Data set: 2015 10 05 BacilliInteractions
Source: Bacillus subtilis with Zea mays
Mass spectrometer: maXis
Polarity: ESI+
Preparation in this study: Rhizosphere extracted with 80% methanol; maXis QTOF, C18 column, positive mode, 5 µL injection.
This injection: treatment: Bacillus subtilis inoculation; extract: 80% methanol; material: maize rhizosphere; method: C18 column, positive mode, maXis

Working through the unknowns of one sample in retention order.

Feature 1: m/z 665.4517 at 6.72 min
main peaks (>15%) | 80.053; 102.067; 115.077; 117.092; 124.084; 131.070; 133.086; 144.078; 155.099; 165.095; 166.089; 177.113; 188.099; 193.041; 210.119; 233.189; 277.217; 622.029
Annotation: Small ions: 115.077 C6H11O2+. No confident formula. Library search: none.

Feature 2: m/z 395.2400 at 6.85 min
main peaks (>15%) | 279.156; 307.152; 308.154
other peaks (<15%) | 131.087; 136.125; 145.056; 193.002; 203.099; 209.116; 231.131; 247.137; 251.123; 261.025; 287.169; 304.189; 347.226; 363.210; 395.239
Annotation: Best ion formula, uncertain: C20H36NaO6+. Estimated probability 0.78.
Fragment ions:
395.239 precursor
307.152 C15H24NaO5+
279.156 C14H24NaO4+
209.116 C10H18NaO3+

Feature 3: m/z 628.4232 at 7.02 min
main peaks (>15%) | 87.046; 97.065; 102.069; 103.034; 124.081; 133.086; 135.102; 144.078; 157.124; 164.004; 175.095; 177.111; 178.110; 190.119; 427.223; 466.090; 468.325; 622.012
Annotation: Small ions: 157.124 C9H17O2+, 135.102 C6H15O3+. No confident formula. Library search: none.

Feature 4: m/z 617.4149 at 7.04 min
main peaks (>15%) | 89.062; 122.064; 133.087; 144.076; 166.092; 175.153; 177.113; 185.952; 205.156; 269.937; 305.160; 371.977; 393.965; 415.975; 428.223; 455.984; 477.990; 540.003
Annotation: No confident formula. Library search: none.

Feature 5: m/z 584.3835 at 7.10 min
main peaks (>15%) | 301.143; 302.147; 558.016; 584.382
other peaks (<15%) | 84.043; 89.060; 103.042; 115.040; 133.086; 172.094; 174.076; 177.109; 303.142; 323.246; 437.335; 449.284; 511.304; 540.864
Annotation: Small ions: 115.040 C5H7O3+, 89.060 C4H9O2+. No confident formula. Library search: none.

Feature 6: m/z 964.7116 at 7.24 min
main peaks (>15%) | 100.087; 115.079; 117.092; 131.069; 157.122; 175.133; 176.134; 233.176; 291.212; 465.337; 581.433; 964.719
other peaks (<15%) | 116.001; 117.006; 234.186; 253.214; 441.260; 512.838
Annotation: Small ions: 117.092 C6H13O2+. No confident formula. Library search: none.

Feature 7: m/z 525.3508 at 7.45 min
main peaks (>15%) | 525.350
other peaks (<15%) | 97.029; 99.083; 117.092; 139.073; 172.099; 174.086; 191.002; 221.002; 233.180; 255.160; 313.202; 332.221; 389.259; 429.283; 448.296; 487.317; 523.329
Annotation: Small ions: 174.086 C6H12N3O3+, 117.092 C6H13O2+, 97.029 C5H5O2+. No confident formula. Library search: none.

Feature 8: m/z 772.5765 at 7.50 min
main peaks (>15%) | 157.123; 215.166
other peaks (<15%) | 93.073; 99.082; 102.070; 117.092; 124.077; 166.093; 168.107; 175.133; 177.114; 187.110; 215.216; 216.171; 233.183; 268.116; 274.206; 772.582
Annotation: Small ions: 157.123 C9H17O2+, 117.092 C6H13O2+, 99.082 C6H11O+. No confident formula. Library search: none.

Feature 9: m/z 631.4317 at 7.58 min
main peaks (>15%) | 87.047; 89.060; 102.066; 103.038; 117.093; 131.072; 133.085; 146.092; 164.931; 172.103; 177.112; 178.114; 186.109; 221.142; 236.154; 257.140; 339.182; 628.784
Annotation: Small ions: 146.092 C5H12N3O2+, 103.038 C4H7O3+, 89.060 C4H9O2+. No confident formula. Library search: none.

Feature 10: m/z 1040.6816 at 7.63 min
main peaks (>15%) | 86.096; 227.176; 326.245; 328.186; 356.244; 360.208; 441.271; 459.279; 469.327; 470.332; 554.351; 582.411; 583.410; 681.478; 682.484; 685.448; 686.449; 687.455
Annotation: Tentatively CC(C)CCCCCCCCC(O)CC(=O)NC(CCC(=O)O)C(=O)NC(CC(C)C)C(=O)NC(CC(C)C)C(=O)NC(C(=O)NC(CC(=O)O)C(=O)NC(CC(C)C)C(=O)NC(CC(C)C)C(=O)O)C(C)C or a related isomer (C52H93N7O14, [M+H]+). Class: Carboxylic acids and derivatives. Estimated probability 0.50.
Candidates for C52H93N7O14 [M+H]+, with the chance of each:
CC(C)CCCCCCCCC(O)CC(=O)NC(CCC(=O)O)C(=O)NC(CC(C)C)C(=O)NC(CC(C)C)C(=O)NC(C(=O)NC(CC(=O)O)C(=O)NC(CC(C)C)C(=O)NC(CC(C)C)C(=O)O)C(C)C, p=10%
Gageostatin A, CCC(C)CCCCCCCC(O)CC(=O)NC(CCC(=O)O)C(=O)NC(CC(C)C)C(=O)NC(CC(C)C)C(=O)NC(C(=O)NC(CC(=O)O)C(=O)NC(CC(C)C)C(=O)NC(CC(C)C)C(=O)O)C(C)C, p=8%
CCCCCCCCCCCC(O)CC(=O)NC(CCC(=O)O)C(=O)NC(CC(C)C)C(=O)NC(CC(C)C)C(=O)NC(C(=O)NC(CC(=O)O)C(=O)NC(CC(C)C)C(=O)NC(CC(C)C)C(=O)O)C(C)C, p=7%
something else, p=75%
Fragment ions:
326.245 C17H32N3O3+
227.176 C12H23N2O2+
86.096 C5H12N+

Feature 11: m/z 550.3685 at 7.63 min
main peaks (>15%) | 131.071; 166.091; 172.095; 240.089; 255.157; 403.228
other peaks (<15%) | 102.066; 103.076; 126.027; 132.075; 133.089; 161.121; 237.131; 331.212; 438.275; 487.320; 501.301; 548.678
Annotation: Small ions: 103.076 C5H11O2+, 102.066 C3H8N3O+. No confident formula. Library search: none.

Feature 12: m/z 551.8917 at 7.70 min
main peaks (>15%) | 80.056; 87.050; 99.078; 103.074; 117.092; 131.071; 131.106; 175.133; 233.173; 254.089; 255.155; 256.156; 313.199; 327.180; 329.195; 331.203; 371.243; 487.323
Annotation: Small ions: 117.092 C6H13O2+. No confident formula. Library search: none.

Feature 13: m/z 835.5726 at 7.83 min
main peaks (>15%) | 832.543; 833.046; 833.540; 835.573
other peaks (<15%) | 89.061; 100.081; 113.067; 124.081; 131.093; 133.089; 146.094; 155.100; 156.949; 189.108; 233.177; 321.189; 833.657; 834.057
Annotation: Small ions: 89.061 C4H9O2+. No confident formula. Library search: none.

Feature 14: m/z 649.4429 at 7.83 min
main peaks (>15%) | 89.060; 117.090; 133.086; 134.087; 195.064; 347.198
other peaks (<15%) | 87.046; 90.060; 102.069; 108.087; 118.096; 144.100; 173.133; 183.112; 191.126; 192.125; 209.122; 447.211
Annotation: Small ions: 173.133 C13H17+, 89.060 C4H9O2+. No confident formula. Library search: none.

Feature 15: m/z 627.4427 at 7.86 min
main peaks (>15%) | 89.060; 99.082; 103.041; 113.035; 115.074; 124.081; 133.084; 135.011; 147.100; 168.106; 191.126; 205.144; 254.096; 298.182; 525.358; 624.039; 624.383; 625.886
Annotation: Small ions: 99.082 C6H11O+, 89.060 C4H9O2+. No confident formula. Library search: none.
